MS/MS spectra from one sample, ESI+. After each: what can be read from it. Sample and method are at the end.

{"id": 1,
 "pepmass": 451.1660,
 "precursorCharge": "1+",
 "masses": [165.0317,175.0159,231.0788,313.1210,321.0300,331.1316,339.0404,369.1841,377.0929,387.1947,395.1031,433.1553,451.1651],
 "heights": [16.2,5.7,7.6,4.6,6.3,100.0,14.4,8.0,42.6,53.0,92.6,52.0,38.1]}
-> Tentative formulas, best first: C19H33O8P2+ (100% of fragment height). The first would be C19H32O8P2 as [M+H]+. If C19H33O8P2+: peaks explained: 433.1553 C19H31O7P2+, 395.1031 C15H25O8P2+, 377.0929 C15H23O7P2+, 369.1841 C19H30O5P+, 339.0404 C11H17O8P2+, 321.0300 C11H15O7P2+, 313.1210 C15H22O5P+, 231.0788 C10H16O4P+, 175.0159 C6H8O4P+, 165.0317 C5H10O4P+. Mass differences fit H2O to 433.1553, C4H8 to 395.1031. Observed at 3.4 min.

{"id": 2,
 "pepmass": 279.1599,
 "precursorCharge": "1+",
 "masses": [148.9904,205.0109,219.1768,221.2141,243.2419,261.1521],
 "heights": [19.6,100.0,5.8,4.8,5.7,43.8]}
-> Composition C16H23O4+; not identified further. A better scan would help confirm this. Some main peaks are unassigned, so the spectrum may be mixed. Observed at 3.4 min.

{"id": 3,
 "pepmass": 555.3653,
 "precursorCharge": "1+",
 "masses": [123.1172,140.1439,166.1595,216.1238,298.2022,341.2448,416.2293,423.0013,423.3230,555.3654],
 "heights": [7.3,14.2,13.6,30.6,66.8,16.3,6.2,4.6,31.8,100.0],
 "annotation": ["C9H15+","C9H18N+","C11H20N+","C10H18NO4+","C16H28NO4+","C18H33N2O4+","C20H34NO8+ (loss of C9H17N)","","C24H43N2O4+ (loss of C5H8O4)","C29H51N2O8+ precursor"]}
-> Likely formula C29H50N2O8 ([M+H]+, ion C29H51N2O8+). A better scan would help confirm this. Observed at 3.5 min.

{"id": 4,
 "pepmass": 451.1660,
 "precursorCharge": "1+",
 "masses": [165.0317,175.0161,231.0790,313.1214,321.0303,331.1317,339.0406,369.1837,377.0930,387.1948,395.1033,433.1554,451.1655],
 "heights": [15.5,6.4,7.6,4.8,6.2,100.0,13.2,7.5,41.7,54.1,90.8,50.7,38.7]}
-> Tentative formulas, best first: C19H33O8P2+ (100% of fragment height). The first would be C19H32O8P2 as [M+H]+. If C19H33O8P2+: assigned ions: 433.1554 C19H31O7P2+, 395.1033 C15H25O8P2+, 377.0930 C15H23O7P2+, 369.1837 C19H30O5P+, 339.0406 C11H17O8P2+, 321.0303 C11H15O7P2+, 313.1214 C15H22O5P+, 231.0790 C10H16O4P+, 175.0161 C6H8O4P+, 165.0317 C5H10O4P+. Mass differences fit H2O to 433.1554, C4H8 to 395.1033. Observed at 3.5 min.

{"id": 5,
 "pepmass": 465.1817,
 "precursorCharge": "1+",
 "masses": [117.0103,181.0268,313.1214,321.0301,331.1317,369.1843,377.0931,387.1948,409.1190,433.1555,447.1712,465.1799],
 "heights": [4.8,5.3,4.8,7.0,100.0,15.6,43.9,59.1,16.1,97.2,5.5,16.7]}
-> Tentative formulas, best first: C20H35O8P2+ (100% of fragment height). The first would be C20H34O8P2 as [M+H]+. If C20H35O8P2+: assigned ions: 447.1712 C20H33O7P2+, 433.1555 C19H31O7P2+, 409.1190 C16H27O8P2+, 377.0931 C15H23O7P2+, 369.1843 C19H30O5P+, 321.0301 C11H15O7P2+, 313.1214 C15H22O5P+, 181.0268 C5H10O5P+. Mass differences fit CH4O to 433.1555, C4H8 to 409.1190. Observed at 3.6 min.

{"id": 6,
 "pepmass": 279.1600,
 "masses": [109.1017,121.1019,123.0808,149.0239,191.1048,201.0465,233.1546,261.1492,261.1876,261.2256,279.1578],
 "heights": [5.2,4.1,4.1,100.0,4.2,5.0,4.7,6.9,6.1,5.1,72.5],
 "annotation": ["C8H13+ (loss of C8H10O4)","C9H13+ (loss of C7H10O4)","C8H11O+ (loss of C8H12O3)","C8H5O3+ (loss of C8H18O)","","","C15H21O2+ (loss of CH2O2)","C16H21O3+ (loss of H2O)","","","C16H23O4+ precursor"]}
-> Likely formula C16H22O4 ([M+H]+, ion C16H23O4+). Class: Benzene and substituted derivatives. Observed at 3.6 min.
Structure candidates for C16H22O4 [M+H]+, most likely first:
Dibutyl phthalate, CCCCOC(=O)c1ccccc1C(=O)OCCCC: 0.30
Diisobutyl phthalate, CC(C)COC(=O)c1ccccc1C(=O)OCC(C)C: 0.07
MEHP, CCCCC(CC)COC(=O)c1ccccc1C(=O)O: 0.05
other: 0.58

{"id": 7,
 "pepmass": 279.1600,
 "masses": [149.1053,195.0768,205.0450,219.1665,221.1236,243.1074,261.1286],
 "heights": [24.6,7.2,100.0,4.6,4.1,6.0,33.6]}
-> Composition C16H23O4+; not identified further. A better scan would help confirm this. Some main peaks are unassigned, so the spectrum may be mixed. Observed at 3.6 min.

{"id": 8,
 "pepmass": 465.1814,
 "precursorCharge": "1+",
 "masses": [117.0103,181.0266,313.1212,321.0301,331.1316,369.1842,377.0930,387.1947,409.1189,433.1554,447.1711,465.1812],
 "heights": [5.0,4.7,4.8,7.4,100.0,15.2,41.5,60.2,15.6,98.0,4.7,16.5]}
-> Tentative formulas, best first: C20H35O8P2+ (100% of fragment height). The first would be C20H34O8P2 as [M+H]+. If C20H35O8P2+: main product ions: 447.1711 C20H33O7P2+, 433.1554 C19H31O7P2+, 409.1189 C16H27O8P2+, 377.0930 C15H23O7P2+, 369.1842 C19H30O5P+, 321.0301 C11H15O7P2+, 313.1212 C15H22O5P+, 181.0266 C5H10O5P+. Mass differences fit CH4O to 433.1554, C4H8 to 409.1189. Observed at 3.7 min.

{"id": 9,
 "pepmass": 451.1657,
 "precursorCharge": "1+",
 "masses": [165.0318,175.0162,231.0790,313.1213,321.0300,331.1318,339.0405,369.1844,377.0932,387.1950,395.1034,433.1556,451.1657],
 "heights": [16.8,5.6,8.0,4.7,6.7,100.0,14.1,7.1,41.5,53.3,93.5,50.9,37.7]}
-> Tentative formulas, best first: C19H33O8P2+ (100% of fragment height). The first would be C19H32O8P2 as [M+H]+. If C19H33O8P2+: assigned ions: 433.1556 C19H31O7P2+, 395.1034 C15H25O8P2+, 377.0932 C15H23O7P2+, 369.1844 C19H30O5P+, 339.0405 C11H17O8P2+, 321.0300 C11H15O7P2+, 313.1213 C15H22O5P+, 231.0790 C10H16O4P+, 175.0162 C6H8O4P+, 165.0318 C5H10O4P+. Mass differences fit H2O to 433.1556, C4H8 to 395.1034. Observed at 3.7 min.

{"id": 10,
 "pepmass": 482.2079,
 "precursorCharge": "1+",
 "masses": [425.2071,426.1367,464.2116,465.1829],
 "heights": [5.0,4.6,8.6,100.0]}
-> Tentative formulas, best first: C29H28N3O4+ (29% of fragment height). Mass differences fit NH3 to 465.1829. Observed at 3.7 min.

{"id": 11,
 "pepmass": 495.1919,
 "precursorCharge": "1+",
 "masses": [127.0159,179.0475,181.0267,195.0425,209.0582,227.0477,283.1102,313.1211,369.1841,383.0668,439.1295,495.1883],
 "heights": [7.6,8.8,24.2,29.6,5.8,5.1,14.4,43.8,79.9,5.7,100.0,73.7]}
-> Tentative formulas, best first: C21H37O9P2+ (100% of fragment height). The first would be C21H36O9P2 as [M+H]+. If C21H37O9P2+: fragments: 439.1295 C17H29O9P2+, 383.0668 C13H21O9P2+, 369.1841 C19H30O5P+, 313.1211 C15H22O5P+, 283.1102 C14H20O4P+, 227.0477 C10H12O4P+, 209.0582 C7H14O5P+, 195.0425 C6H12O5P+, 181.0267 C5H10O5P+, 179.0475 C6H12O4P+, 127.0159 C2H8O4P+. Mass differences fit C4H8 to 439.1295. Observed at 3.8 min.

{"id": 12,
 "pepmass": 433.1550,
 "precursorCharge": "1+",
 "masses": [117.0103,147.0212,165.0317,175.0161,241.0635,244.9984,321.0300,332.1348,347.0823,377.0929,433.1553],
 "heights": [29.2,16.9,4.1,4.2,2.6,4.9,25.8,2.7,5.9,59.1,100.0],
 "annotation": ["","C5H8O3P+","C5H10O4P+","C6H8O4P+","C11H14O4P+ (loss of C8H17O3P)","C5H11O7P2+ (loss of C14H20)","C11H15O7P2+ (loss of C8H16)","","C14H21O6P2+ (loss of C5H10O)","C15H23O7P2+ (loss of C4H8)","C19H31O7P2+ precursor"]}
-> Ion formula probably C19H31O7P2+. Observed at 3.9 min.
Structure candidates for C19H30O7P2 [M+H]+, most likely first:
CC(C)(C)c1ccc(OP2(=O)OCC3(COP(=O)(O)C3)CO2)c(C(C)(C)C)c1 (in silico): 0.16
other: 0.84

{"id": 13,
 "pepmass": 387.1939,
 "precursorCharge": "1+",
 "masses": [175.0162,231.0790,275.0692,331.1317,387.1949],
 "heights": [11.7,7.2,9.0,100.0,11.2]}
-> Tentative formulas, best first: C19H32O6P+ (100% of fragment height); C24H28NaO3+ (100% of fragment height). If C19H32O6P+: main product ions: 331.1317 C15H24O6P+, 275.0692 C11H16O6P+, 231.0790 C10H16O4P+, 175.0162 C6H8O4P+. Mass differences fit C4H8 to 331.1317. Observed at 3.9 min.

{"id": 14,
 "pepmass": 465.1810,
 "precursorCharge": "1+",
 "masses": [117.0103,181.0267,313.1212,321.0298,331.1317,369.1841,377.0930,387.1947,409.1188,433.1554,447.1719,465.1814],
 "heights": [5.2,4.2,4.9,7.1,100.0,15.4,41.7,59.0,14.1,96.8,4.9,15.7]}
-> Tentative formulas, best first: C20H35O8P2+ (100% of fragment height). The first would be C20H34O8P2 as [M+H]+. If C20H35O8P2+: peaks explained: 447.1719 C20H33O7P2+, 433.1554 C19H31O7P2+, 409.1188 C16H27O8P2+, 377.0930 C15H23O7P2+, 369.1841 C19H30O5P+, 321.0298 C11H15O7P2+, 313.1212 C15H22O5P+, 181.0267 C5H10O5P+. Mass differences fit CH4O to 433.1554, C4H8 to 409.1188. Observed at 3.9 min.

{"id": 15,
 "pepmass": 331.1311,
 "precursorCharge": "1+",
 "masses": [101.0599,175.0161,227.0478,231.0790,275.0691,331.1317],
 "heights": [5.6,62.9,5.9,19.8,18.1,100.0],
 "annotation": ["C5H9O2+","C6H8O4P+ (loss of C9H16O2)","C10H12O4P+ (loss of C5H12O2)","C10H16O4P+ (loss of C5H8O2)","C11H16O6P+ (loss of C4H8)","C15H24O6P+ precursor"]}
-> Ion formula probably C15H24O6P+. Observed at 4.0 min.
Structure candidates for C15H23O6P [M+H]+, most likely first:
CCCCOP(=O)(OCC1(CO)COC1)Oc1ccccc1 (in silico): 0.15
other: 0.85

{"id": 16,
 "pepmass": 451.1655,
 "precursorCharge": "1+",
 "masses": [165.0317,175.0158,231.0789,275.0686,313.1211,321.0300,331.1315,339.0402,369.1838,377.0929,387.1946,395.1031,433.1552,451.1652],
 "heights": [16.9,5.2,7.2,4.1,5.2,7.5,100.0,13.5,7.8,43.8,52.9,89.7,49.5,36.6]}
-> Tentative formulas, best first: C19H33O8P2+ (98% of fragment height); C24H29NaO5P+ (98% of fragment height). The first would be C19H32O8P2 as [M+H]+. If C19H33O8P2+: main product ions: 433.1552 C19H31O7P2+, 395.1031 C15H25O8P2+, 377.0929 C15H23O7P2+, 369.1838 C19H30O5P+, 339.0402 C11H17O8P2+, 321.0300 C11H15O7P2+, 313.1211 C15H22O5P+, 231.0789 C10H16O4P+, 175.0158 C6H8O4P+, 165.0317 C5H10O4P+. Mass differences fit H2O to 433.1552, C4H8 to 395.1031. Observed at 4.0 min.

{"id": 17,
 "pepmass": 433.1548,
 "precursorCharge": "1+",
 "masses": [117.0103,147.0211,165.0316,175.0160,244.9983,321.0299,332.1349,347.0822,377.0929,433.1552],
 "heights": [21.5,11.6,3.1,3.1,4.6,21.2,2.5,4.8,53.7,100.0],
 "annotation": ["","C5H8O3P+","C5H10O4P+","C6H8O4P+","C5H11O7P2+ (loss of C14H20)","C11H15O7P2+ (loss of C8H16)","","C14H21O6P2+ (loss of C5H10O)","C15H23O7P2+ (loss of C4H8)","C19H31O7P2+ precursor"]}
-> Ion formula probably C19H31O7P2+. Observed at 4.0 min.
Structure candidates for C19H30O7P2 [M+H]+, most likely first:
CC(C)(C)c1ccc(OP2(=O)OCC3(COP(=O)(O)C3)CO2)c(C(C)(C)C)c1 (in silico): 0.16
other: 0.84

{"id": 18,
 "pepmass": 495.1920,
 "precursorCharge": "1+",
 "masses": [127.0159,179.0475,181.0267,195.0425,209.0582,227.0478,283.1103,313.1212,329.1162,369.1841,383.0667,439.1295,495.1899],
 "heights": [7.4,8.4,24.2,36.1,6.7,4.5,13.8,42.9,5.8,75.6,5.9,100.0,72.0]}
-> Tentative formulas, best first: C21H37O9P2+ (100% of fragment height). The first would be C21H36O9P2 as [M+H]+. If C21H37O9P2+: peaks explained: 439.1295 C17H29O9P2+, 383.0667 C13H21O9P2+, 369.1841 C19H30O5P+, 329.1162 C15H22O6P+, 313.1212 C15H22O5P+, 283.1103 C14H20O4P+, 227.0478 C10H12O4P+, 209.0582 C7H14O5P+, 195.0425 C6H12O5P+, 181.0267 C5H10O5P+, 179.0475 C6H12O4P+, 127.0159 C2H8O4P+. Mass differences fit C4H8 to 439.1295. Observed at 4.0 min.

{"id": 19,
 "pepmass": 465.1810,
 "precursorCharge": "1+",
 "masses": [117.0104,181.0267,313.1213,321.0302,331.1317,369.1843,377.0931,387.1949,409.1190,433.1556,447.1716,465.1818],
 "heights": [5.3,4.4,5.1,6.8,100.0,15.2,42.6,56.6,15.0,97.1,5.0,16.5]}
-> Tentative formulas, best first: C20H35O8P2+ (98% of fragment height). The first would be C20H34O8P2 as [M+H]+. If C20H35O8P2+: main product ions: 447.1716 C20H33O7P2+, 433.1556 C19H31O7P2+, 409.1190 C16H27O8P2+, 377.0931 C15H23O7P2+, 369.1843 C19H30O5P+, 321.0302 C11H15O7P2+, 313.1213 C15H22O5P+, 181.0267 C5H10O5P+. Mass differences fit CH4O to 433.1556, C4H8 to 409.1190. Observed at 4.0 min.

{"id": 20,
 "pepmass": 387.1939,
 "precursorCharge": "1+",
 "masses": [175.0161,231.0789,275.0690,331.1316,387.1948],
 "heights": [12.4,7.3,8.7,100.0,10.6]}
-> Tentative formulas, best first: C19H32O6P+ (100% of fragment height); C24H28NaO3+ (100% of fragment height). The first would be C19H31O6P as [M+H]+. If C19H32O6P+: assigned ions: 331.1316 C15H24O6P+, 275.0690 C11H16O6P+, 231.0789 C10H16O4P+, 175.0161 C6H8O4P+. Mass differences fit C4H8 to 331.1316. Observed at 4.1 min.

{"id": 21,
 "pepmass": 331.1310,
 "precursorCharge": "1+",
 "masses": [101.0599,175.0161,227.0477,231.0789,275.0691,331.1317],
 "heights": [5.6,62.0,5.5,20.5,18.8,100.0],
 "annotation": ["C5H9O2+","C6H8O4P+ (loss of C9H16O2)","C10H12O4P+ (loss of C5H12O2)","C10H16O4P+ (loss of C5H8O2)","C11H16O6P+ (loss of C4H8)","C15H24O6P+ precursor"]}
-> Ion formula probably C15H24O6P+. Observed at 4.1 min.
Structure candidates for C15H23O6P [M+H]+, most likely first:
CCCCOP(=O)(OCC1(CO)COC1)Oc1ccccc1 (in silico): 0.15
other: 0.85

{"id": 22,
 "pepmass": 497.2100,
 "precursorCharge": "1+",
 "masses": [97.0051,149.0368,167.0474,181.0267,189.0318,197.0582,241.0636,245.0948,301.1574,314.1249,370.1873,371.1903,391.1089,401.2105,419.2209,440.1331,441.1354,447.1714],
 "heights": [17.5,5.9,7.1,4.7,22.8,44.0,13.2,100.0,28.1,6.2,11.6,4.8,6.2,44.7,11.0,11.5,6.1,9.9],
 "annotation": ["CH6O3P+","C5H10O3P+","C5H12O4P+","C5H10O5P+","C7H10O4P+","C6H14O5P+","C11H14O4P+","C11H18O4P+","C15H26O4P+ (loss of C6H13O5P)","","","","","C20H34O6P+ (loss of CH5O3P)","","","","C20H33O7P2+ (loss of CH6O2)"]}
-> Ion formula probably C21H39O9P2+. Observed at 4.2 min.

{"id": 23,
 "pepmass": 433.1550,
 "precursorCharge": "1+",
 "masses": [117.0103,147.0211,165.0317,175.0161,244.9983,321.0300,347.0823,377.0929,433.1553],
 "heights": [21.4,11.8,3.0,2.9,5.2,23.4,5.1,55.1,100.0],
 "annotation": ["","C5H8O3P+","C5H10O4P+","C6H8O4P+","C5H11O7P2+ (loss of C14H20)","C11H15O7P2+ (loss of C8H16)","C14H21O6P2+ (loss of C5H10O)","C15H23O7P2+ (loss of C4H8)","C19H31O7P2+ precursor"]}
-> Ion formula probably C19H31O7P2+. Observed at 4.2 min.
Structure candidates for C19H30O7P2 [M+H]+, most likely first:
CC(C)(C)c1ccc(OP2(=O)OCC3(COP(=O)(O)C3)CO2)c(C(C)(C)C)c1 (in silico): 0.16
other: 0.84

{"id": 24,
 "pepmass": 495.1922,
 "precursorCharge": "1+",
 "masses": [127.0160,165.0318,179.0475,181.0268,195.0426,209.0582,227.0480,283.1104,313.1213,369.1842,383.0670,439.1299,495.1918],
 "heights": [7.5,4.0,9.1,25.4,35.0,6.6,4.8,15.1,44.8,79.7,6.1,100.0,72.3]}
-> Tentative formulas, best first: C21H37O9P2+ (100% of fragment height). The first would be C21H36O9P2 as [M+H]+. If C21H37O9P2+: peaks explained: 439.1299 C17H29O9P2+, 383.0670 C13H21O9P2+, 369.1842 C19H30O5P+, 313.1213 C15H22O5P+, 283.1104 C14H20O4P+, 227.0480 C10H12O4P+, 209.0582 C7H14O5P+, 195.0426 C6H12O5P+, 181.0268 C5H10O5P+, 179.0475 C6H12O4P+, 165.0318 C5H10O4P+, 127.0160 C2H8O4P+. Mass differences fit C4H8 to 439.1299. Observed at 4.2 min.

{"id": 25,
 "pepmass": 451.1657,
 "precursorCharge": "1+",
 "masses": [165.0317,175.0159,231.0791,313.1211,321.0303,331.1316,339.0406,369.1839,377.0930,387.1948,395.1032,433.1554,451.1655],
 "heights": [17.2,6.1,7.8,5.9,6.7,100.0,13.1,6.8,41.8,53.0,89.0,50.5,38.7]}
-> Tentative formulas, best first: C19H33O8P2+ (100% of fragment height); C24H29NaO5P+ (100% of fragment height). The first would be C19H32O8P2 as [M+H]+. If C19H33O8P2+: peaks explained: 433.1554 C19H31O7P2+, 395.1032 C15H25O8P2+, 377.0930 C15H23O7P2+, 369.1839 C19H30O5P+, 339.0406 C11H17O8P2+, 321.0303 C11H15O7P2+, 313.1211 C15H22O5P+, 231.0791 C10H16O4P+, 175.0159 C6H8O4P+, 165.0317 C5H10O4P+. Mass differences fit H2O to 433.1554, C4H8 to 395.1032. Observed at 4.2 min.

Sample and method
Acquired on: LTQ Velos ETD
Run type: pooled QC
Method: lipidomics LC-MS/MS positive mode
Title: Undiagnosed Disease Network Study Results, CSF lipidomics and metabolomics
